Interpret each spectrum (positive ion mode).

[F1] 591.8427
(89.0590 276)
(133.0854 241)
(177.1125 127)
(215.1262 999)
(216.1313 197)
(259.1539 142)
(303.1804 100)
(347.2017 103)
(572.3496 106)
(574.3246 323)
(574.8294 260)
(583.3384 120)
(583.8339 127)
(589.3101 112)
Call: Small ions: 133.0854 C6H13O3+, 89.0590 C4H9O2+. Retention 4.0 min.

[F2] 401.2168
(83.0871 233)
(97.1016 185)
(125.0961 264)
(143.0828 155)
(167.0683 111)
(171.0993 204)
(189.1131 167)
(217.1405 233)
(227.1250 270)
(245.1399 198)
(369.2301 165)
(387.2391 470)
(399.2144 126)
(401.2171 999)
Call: Ion formula probably C20H33O8+. Retention 4.0 min.

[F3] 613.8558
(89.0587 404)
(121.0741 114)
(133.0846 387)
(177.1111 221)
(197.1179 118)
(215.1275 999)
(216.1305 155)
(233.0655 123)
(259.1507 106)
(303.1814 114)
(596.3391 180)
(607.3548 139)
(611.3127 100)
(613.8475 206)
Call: Small ions: 89.0587 C4H9O2+. Retention 4.0 min.

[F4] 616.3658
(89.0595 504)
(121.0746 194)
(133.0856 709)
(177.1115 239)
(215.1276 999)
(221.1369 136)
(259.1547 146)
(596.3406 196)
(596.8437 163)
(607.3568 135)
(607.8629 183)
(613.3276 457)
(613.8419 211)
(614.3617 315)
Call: Small ions: 133.0856 C6H13O3+, 89.0595 C4H9O2+. Retention 4.0 min.

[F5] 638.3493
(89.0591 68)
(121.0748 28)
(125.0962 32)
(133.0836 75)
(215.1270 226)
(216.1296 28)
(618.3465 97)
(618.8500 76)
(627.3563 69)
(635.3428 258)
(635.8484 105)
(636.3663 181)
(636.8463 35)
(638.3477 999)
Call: Small ions: 125.0962 C8H13O+, 121.0748 C7H9N2+, 89.0591 C4H9O2+. Retention 4.0 min.

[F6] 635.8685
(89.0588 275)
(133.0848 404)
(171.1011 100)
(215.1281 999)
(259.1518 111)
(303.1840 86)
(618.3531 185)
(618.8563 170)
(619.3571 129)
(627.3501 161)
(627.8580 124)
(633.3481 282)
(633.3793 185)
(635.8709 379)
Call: Small ions: 171.1011 C9H15O3+, 89.0588 C4H9O2+. Retention 4.0 min.

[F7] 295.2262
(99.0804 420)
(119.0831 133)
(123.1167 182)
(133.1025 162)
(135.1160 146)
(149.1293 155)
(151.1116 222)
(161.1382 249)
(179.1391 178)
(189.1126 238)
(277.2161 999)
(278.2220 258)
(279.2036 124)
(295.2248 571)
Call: Composition C18H31O3+; not identified further. Retention 4.0 min.

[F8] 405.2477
(97.0995 79)
(107.0845 42) <C8H11+>
(125.0950 158) <C8H13O+>
(171.1008 107) <C9H15O3+>
(189.1101 112)
(217.1433 220) <C11H21O4+>
(227.1278 122) <C12H19O4+>
(245.1375 314) <C12H21O5+>
(369.2271 214) <C20H33O6+ loss of 2 H2O>
(387.2379 999) <C20H35O7+ loss of H2O>
(388.2392 174)
Call: Ion formula probably C20H37O8+. Retention 4.0 min.
